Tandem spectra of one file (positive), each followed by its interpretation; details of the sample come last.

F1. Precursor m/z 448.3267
55.0548 [10] <C4H7+> / 57.0704 [17] <C4H9+> / 69.0703 [9] <C5H9+> / 71.0859 [8] <C5H11+> / 81.0701 [10] <C6H9+> / 83.0856 [45] <C6H11+> / 85.1014 [7] <C6H13+> / 95.0856 [15] <C7H11+> / 109.1011 [15] <C8H13+> / 111.0804 [28] <C7H11O+> / 127.1121 [7] <C8H15O+> / 129.0909 [8] <C7H13O2+> / 139.0755 [8] <C8H11O2+> / 157.0863 [26] <C8H13O3+> / 175.0966 [51] <C8H15O4+> / 213.1122 [100] <C11H17O4+> / 214.1151 [8] / 231.1227 [58] <C11H19O5+> / 257.2112 [84] <C15H29O3+ loss of C8H17NO4> / 258.2140 [7] / 413.2898 [67] <C23H41O6+ loss of H2O + NH3> / 414.2932 [18]
Result: Tentative composition C23H46NO7+. tR 5.7 min.

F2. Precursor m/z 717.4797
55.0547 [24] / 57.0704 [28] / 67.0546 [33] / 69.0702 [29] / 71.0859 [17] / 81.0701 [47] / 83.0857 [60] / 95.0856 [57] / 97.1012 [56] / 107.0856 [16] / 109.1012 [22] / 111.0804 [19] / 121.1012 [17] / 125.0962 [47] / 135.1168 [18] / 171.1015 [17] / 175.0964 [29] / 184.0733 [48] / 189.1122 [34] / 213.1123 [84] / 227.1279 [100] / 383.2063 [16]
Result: By mass alone: 171.1015 C9H15O3+, 135.1168 C10H15+, 125.0962 C8H13O+, 121.1012 C9H13+, 111.0804 C7H11O+, 109.1012 C8H13+, 107.0856 C8H11+, 97.1012 C7H13+, 95.0856 C7H11+, 83.0857 C6H11+, 81.0701 C6H9+, 71.0859 C5H11+, 69.0702 C5H9+, 67.0546 C5H7+, 57.0704 C4H9+, 55.0547 C4H7+. Formula candidates: C38H69O12+ 0.45. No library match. tR 5.8 min.

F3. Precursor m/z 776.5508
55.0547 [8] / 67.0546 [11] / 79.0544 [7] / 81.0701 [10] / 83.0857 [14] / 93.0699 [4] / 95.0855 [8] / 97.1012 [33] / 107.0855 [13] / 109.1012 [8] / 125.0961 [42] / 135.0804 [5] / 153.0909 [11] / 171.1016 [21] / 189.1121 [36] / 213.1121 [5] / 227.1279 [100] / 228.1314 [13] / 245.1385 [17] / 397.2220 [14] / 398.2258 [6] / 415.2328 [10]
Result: By mass alone: 171.1016 C9H15O3+, 125.0961 C8H13O+, 109.1012 C8H13+, 107.0855 C8H11+, 97.1012 C7H13+, 95.0855 C7H11+, 83.0857 C6H11+, 81.0701 C6H9+, 79.0544 C6H7+, 67.0546 C5H7+, 55.0547 C4H7+. No confident formula. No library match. tR 5.8 min.

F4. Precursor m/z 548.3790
55.0548 [19] <C4H7+> / 57.0704 [58] <C4H9+> / 67.0547 [22] <C5H7+> / 71.0859 [10] <C5H11+> / 81.0700 [14] <C6H9+> / 83.0857 [31] <C6H11+> / 97.1012 [43] <C7H13+> / 107.0856 [11] <C8H11+> / 109.1012 [16] <C8H13+> / 125.0961 [62] <C8H13O+> / 127.1119 [37] <C8H15O+> / 143.1068 [15] <C8H15O2+> / 171.1016 [10] <C9H15O3+> / 175.0963 [11] <C8H15O4+> / 189.1122 [36] <C9H17O4+> / 213.1123 [24] <C11H17O4+> / 227.1279 [100] <C12H19O4+> / 228.1313 [11] / 231.1228 [14] <C11H19O5+> / 245.1385 [38] <C12H21O5+> / 343.2481 [12] <C19H35O5+> / 513.3436 [10] <C28H49O8+ loss of H2O + NH3>
Result: Tentative composition C28H54NO9+. tR 5.8 min.

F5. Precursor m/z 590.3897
55.0548 [20] <C4H7+> / 67.0546 [21] <C5H7+> / 71.0859 [12] <C5H11+> / 81.0701 [17] <C6H9+> / 83.0857 [35] <C6H11+> / 97.1012 [50] <C7H13+> / 107.0857 [14] <C8H11+> / 109.1013 [15] <C8H13+> / 111.0804 [10] <C7H11O+> / 125.0962 [47] <C8H13O+> / 153.0912 [11] <C9H13O2+> / 171.1019 [22] <C9H15O3+> / 175.0965 [15] <C8H15O4+> / 189.1122 [38] <C9H17O4+> / 213.1120 [52] <C11H17O4+> / 214.1159 [10] / 227.1280 [100] <C12H19O4+> / 228.1310 [12] / 385.2591 [31] <C21H37O6+> / 399.2754 [16] <C22H39O6+ loss of C8H17NO4> / 401.2171 [16] <C20H33O8+ loss of C10H23NO2> / 555.3517 [11] <C30H51O9+ loss of H2O + NH3>
Result: Tentative composition C30H56NO10+. tR 5.8 min.

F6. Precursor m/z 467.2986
57.0340 [4] <C3H5O+> / 57.0704 [12] <C4H9+> / 71.0858 [12] <C5H11+> / 85.1014 [5] <C6H13+> / 89.0598 [100] / 95.0858 [4] / 97.1014 [5] <C7H13+> / 109.1012 [5] <C8H13+> / 125.0963 [4] <C8H13O+> / 127.1119 [17] <C8H15O+> / 133.0860 [56] / 169.0835 [4] / 177.1121 [13] / 211.0941 [53] <C9H16NaO4+> / 246.1154 [4] / 257.2115 [18] <C15H29O3+> / 258.2152 [3] / 267.1208 [6] <C12H20NaO5+> / 283.1755 [44] <C12H27O7+ loss of C12H17Na> / 321.2402 [20] <C18H34NaO3+ loss of C6H10O4> / 322.2434 [8] / 467.2982 [84] <precursor>
Result: Tentative composition C24H44NaO7+. tR 5.8 min.

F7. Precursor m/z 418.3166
57.0704 [21] <C4H9+> / 67.0546 [43] <C5H7+> / 69.0702 [8] <C5H9+> / 71.0496 [7] <C4H7O+> / 71.0859 [40] <C5H11+> / 81.0701 [31] <C6H9+> / 83.0857 [8] <C6H11+> / 85.0650 [7] <C5H9O+> / 85.1013 [29] <C6H13+> / 91.8916 [15] / 95.0856 [26] <C7H11+> / 97.1013 [10] <C7H13+> / 109.1013 [68] <C8H13+> / 149.0233 [10] <C8H5O3+> / 155.1066 [15] <C9H15O2+> / 155.1432 [11] <C10H19O+> / 173.1175 [17] <C9H17O3+> / 229.1435 [64] <C12H21O4+ loss of C10H23NO2> / 229.1800 [77] <C13H25O3+ loss of C9H19NO3> / 230.1836 [17] / 383.2793 [100] <C22H39O5+ loss of H2O + NH3> / 384.2830 [18]
Result: Tentative composition C22H44NO6+. tR 5.9 min.

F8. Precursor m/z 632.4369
67.0547 [5] <C5H7+> / 74.0966 [6] / 81.0700 [11] <C6H9+> / 83.0857 [7] <C6H11+> / 91.8923 [6] / 95.0855 [10] <C7H11+> / 97.1012 [13] <C7H13+> / 109.1012 [9] <C8H13+> / 125.0962 [8] <C8H13O+> / 137.8648 [5] / 186.1486 [6] <C10H20NO2+> / 189.1125 [10] <C9H17O4+> / 205.8658 [5] / 208.2546 [5] / 227.1278 [100] <C12H19O4+> / 228.1319 [6] / 245.1385 [12] <C12H21O5+> / 312.1015 [5] / 343.2473 [11] <C19H35O5+> / 399.2751 [8] <C22H39O6+> / 436.1563 [6] / 624.2565 [6]
Result: Tentative composition C33H62NO10+. This spectrum alone may not be enough to confirm it. tR 5.9 min.
Possible structures for C33H58O10 [M+NH4]+ (probability): CCCCCCCCCc1ccc(OCCOCCOCCOCCOCCOCCOCCOCCOC(C)=O)cc1 44%; CCCCCCCCCc1ccc(OCCOCCOCCOCCOCCOCCOCCOCCOCC=O)cc1 4%; none of these 52%

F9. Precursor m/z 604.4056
55.0548 [4] / 57.0704 [3] / 67.0546 [7] <C5H7+> / 69.0702 [6] <C5H9+> / 81.0701 [14] <C6H9+> / 83.0857 [10] <C6H11+> / 95.0856 [10] <C7H11+> / 97.1013 [18] <C7H13+> / 107.0856 [5] <C8H11+> / 109.1014 [12] <C8H13+> / 123.1168 [4] <C9H15+> / 125.0963 [17] <C8H13O+> / 171.1014 [8] <C9H15O3+> / 189.1122 [12] <C9H17O4+> / 227.1280 [100] <C12H19O4+> / 228.1313 [11] / 245.1387 [26] <C12H21O5+> / 246.1418 [3] / 343.2479 [8] <C19H35O5+> / 399.2726 [8] / 400.2778 [4] / 569.3690 [3]
Result: Tentative composition C31H58NO10+. tR 5.9 min.

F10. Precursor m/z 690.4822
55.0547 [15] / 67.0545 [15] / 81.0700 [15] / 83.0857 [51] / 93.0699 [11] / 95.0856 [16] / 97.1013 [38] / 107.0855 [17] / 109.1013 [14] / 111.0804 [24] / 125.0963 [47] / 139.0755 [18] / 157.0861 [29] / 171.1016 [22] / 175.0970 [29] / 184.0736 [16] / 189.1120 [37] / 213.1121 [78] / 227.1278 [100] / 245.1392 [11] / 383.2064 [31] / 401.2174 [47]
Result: By mass alone: 171.1016 C9H15O3+, 157.0861 C8H13O3+, 139.0755 C8H11O2+, 125.0963 C8H13O+, 111.0804 C7H11O+, 109.1013 C8H13+, 107.0855 C8H11+, 97.1013 C7H13+, 95.0856 C7H11+, 93.0699 C7H9+, 83.0857 C6H11+, 81.0700 C6H9+, 67.0545 C5H7+, 55.0547 C4H7+. No confident formula. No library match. tR 5.9 min.

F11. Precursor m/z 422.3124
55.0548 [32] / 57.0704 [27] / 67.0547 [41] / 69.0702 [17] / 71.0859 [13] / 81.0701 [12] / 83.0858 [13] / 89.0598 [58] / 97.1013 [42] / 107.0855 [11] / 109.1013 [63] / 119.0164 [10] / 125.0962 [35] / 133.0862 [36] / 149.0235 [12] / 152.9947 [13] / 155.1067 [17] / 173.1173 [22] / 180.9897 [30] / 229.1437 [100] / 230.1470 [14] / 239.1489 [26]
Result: By mass alone: 173.1173 C9H17O3+, 155.1067 C9H15O2+, 133.0862 C6H13O3+, 125.0962 C8H13O+, 109.1013 C8H13+, 107.0855 C8H11+, 97.1013 C7H13+, 89.0598 C4H9O2+, 83.0858 C6H11+, 81.0701 C6H9+, 71.0859 C5H11+, 69.0702 C5H9+, 67.0547 C5H7+, 57.0704 C4H9+, 55.0548 C4H7+. Formula candidates: C21H44NO7+ 0.28. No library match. tR 5.9 min.

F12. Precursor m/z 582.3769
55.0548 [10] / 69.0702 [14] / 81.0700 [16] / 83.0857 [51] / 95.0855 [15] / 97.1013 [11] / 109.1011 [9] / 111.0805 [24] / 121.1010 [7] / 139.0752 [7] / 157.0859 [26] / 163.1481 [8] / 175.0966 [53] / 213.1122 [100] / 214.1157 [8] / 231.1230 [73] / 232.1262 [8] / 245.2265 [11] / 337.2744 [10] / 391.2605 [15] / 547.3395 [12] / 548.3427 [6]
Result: Precursor loses H2O + NH3 to 547.3395. Formula candidates: C28H57NO9P+ 0.65; C33H51F3NO4+ 0.16. The first would be C28H56NO9P as [M+H]+. Under C28H57NO9P+: main product ions: 547.3395 C28H52O8P+, 391.2605 C20H40O5P+, 337.2744 C21H37O3+, 245.2265 C18H29+, 231.1230 C11H19O5+, 213.1122 C11H17O4+, 175.0966 C8H15O4+, 163.1481 C12H19+, 157.0859 C8H13O3+, 139.0752 C8H11O2+, 121.1010 C9H13+, 111.0805 C7H11O+, 109.1011 C8H13+, 97.1013 C7H13+, 95.0855 C7H11+, 83.0857 C6H11+, 81.0700 C6H9+, 69.0702 C5H9+, 55.0548 C4H7+. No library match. tR 5.9 min.

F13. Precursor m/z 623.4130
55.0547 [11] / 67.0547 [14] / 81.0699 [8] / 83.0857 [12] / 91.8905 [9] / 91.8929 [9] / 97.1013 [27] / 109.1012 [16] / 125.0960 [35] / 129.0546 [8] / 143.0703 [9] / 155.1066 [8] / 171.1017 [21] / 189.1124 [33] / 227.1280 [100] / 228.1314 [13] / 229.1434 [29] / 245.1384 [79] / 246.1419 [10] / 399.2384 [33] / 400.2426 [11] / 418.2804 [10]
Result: By mass alone: 171.1017 C9H15O3+, 155.1066 C9H15O2+, 143.0703 C7H11O3+, 129.0546 C6H9O3+, 125.0960 C8H13O+, 109.1012 C8H13+, 97.1013 C7H13+, 83.0857 C6H11+, 81.0699 C6H9+, 67.0547 C5H7+, 55.0547 C4H7+. No confident formula. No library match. tR 6.0 min.

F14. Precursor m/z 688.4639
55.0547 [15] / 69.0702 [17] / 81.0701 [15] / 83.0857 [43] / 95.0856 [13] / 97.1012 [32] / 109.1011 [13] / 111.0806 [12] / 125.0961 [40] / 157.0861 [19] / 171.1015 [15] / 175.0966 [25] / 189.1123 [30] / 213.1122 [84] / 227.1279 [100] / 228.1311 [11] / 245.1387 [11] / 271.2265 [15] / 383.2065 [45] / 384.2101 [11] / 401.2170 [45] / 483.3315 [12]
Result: Formula candidates: C36H66NO11+ 0.75. The first would be C36H62O11 as [M+NH4]+. Under C36H66NO11+: fragment formulas: 483.3315 C27H47O7+, 401.2170 C20H33O8+, 383.2065 C20H31O7+, 271.2265 C16H31O3+, 245.1387 C12H21O5+, 227.1279 C12H19O4+, 213.1122 C11H17O4+, 189.1123 C9H17O4+, 175.0966 C8H15O4+, 171.1015 C9H15O3+, 157.0861 C8H13O3+, 125.0961 C8H13O+, 111.0806 C7H11O+, 109.1011 C8H13+, 97.1012 C7H13+, 95.0856 C7H11+, 83.0857 C6H11+, 81.0701 C6H9+, 69.0702 C5H9+, 55.0547 C4H7+. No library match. tR 6.0 min.

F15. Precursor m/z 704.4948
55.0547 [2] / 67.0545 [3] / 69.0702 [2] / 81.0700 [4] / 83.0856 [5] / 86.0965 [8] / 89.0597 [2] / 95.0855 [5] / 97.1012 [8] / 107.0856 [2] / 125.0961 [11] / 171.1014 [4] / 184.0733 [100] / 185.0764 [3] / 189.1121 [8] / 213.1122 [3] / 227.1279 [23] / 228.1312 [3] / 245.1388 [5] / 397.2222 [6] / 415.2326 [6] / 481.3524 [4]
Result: By mass alone: 125.0961 C8H13O+, 97.1012 C7H13+, 86.0965 C5H12N+. No confident formula. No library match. tR 6.0 min.

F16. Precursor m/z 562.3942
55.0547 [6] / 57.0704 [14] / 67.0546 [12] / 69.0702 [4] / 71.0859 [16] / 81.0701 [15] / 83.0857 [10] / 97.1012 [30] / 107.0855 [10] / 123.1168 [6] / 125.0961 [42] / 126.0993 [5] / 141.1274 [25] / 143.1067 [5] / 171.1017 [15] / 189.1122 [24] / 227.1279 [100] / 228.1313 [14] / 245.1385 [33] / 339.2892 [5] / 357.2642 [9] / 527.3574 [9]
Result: By mass alone: 171.1017 C9H15O3+, 143.1067 C8H15O2+, 141.1274 C9H17O+, 125.0961 C8H13O+, 123.1168 C9H15+, 107.0855 C8H11+, 97.1012 C7H13+, 83.0857 C6H11+, 81.0701 C6H9+, 71.0859 C5H11+, 67.0546 C5H7+, 57.0704 C4H9+, 55.0547 C4H7+. Formula candidates: C29H56NO9+ 0.46. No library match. tR 6.0 min.

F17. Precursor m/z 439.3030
57.0704 [10] <C4H9+> / 67.0546 [5] <C5H7+> / 71.0858 [10] <C5H11+> / 81.0700 [6] <C6H9+> / 83.0859 [5] <C6H11+> / 85.1013 [5] <C6H13+> / 89.0598 [100] / 90.0631 [9] / 125.0961 [12] <C8H13O+> / 133.0860 [61] / 134.0892 [11] / 143.1068 [4] <C8H15O2+> / 149.0235 [9] / 151.0965 [7] <C6H15O4+> / 177.1127 [7] / 195.1219 [6] <C8H19O5+> / 239.1488 [49] <C10H23O6+> / 240.1521 [17] / 319.1942 [7] / 337.2059 [8] / 379.2824 [16] <C21H40NaO4+ loss of C2H4O2> / 439.3029 [51] <precursor>
Result: Tentative composition C23H44NaO6+. tR 6.0 min.

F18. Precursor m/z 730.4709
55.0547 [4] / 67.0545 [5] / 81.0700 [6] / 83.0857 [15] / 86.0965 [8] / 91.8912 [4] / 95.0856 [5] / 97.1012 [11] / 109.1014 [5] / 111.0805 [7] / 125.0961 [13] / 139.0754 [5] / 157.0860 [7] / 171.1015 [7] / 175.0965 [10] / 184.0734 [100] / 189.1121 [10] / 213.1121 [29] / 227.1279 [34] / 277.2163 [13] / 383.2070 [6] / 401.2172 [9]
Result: By mass alone: 171.1015 C9H15O3+, 157.0860 C8H13O3+, 125.0961 C8H13O+, 111.0805 C7H11O+, 109.1014 C8H13+, 97.1012 C7H13+, 95.0856 C7H11+, 86.0965 C5H12N+, 83.0857 C6H11+, 81.0700 C6H9+, 67.0545 C5H7+. No confident formula. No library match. tR 6.0 min.

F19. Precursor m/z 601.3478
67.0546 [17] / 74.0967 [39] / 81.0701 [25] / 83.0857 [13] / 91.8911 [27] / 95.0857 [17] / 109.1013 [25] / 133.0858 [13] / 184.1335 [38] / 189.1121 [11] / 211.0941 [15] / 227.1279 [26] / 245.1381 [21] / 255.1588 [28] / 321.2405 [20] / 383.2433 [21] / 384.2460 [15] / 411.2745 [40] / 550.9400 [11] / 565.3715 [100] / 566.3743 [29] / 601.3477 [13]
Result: Precursor loses HCl to 565.3715. By mass alone: 133.0858 C6H13O3+, 109.1013 C8H13+, 95.0857 C7H11+, 83.0857 C6H11+, 81.0701 C6H9+, 74.0967 C4H12N+, 67.0546 C5H7+. No confident formula. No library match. tR 6.0 min.

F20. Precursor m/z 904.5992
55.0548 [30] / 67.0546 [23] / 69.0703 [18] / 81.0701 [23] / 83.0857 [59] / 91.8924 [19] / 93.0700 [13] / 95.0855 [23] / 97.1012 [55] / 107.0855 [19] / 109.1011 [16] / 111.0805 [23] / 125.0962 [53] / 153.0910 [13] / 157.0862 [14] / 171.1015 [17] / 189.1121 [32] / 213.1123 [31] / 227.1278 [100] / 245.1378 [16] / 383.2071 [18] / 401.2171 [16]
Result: By mass alone: 171.1015 C9H15O3+, 157.0862 C8H13O3+, 125.0962 C8H13O+, 111.0805 C7H11O+, 109.1011 C8H13+, 107.0855 C8H11+, 97.1012 C7H13+, 95.0855 C7H11+, 93.0700 C7H9+, 83.0857 C6H11+, 81.0701 C6H9+, 69.0703 C5H9+, 67.0546 C5H7+, 55.0548 C4H7+. No confident formula. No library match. tR 6.1 min.

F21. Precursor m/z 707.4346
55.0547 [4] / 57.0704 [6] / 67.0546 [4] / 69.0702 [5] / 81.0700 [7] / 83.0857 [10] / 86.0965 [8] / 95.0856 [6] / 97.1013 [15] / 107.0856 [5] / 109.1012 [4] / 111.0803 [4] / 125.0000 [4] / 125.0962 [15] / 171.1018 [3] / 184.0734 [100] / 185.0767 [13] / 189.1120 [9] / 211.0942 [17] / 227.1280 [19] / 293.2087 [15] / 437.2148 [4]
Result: By mass alone: 125.0962 C8H13O+, 97.1013 C7H13+, 95.0856 C7H11+, 86.0965 C5H12N+, 83.0857 C6H11+, 81.0700 C6H9+, 57.0704 C4H9+. No confident formula. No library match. tR 6.1 min.

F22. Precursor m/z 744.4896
55.0548 [20] <C4H7+> / 57.0704 [21] <C4H9+> / 67.0546 [23] <C5H7+> / 69.0703 [15] <C5H9+> / 79.0545 [13] <C6H7+> / 81.0701 [18] <C6H9+> / 83.0857 [21] <C6H11+> / 95.0856 [14] <C7H11+> / 97.1012 [56] <C7H13+> / 107.0856 [20] <C8H11+> / 109.1013 [16] <C8H13+> / 125.0962 [59] <C8H13O+> / 135.0805 [11] <C9H11O+> / 153.0911 [11] <C9H13O2+> / 171.1018 [22] <C9H15O3+> / 184.0734 [21] <C9H12O4+•> / 189.1122 [32] <C9H17O4+> / 227.1279 [100] <C12H19O4+> / 228.1315 [11] / 245.1383 [11] <C12H21O5+> / 277.2162 [15] <C18H29O2+> / 415.2324 [15] <C21H35O8+>
Result: Tentative composition C39H70NO12+. tR 6.1 min.

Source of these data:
Source: Homo sapiens
Mass spectrometer: Q Exactive
Run details: material: human milk
MassIVE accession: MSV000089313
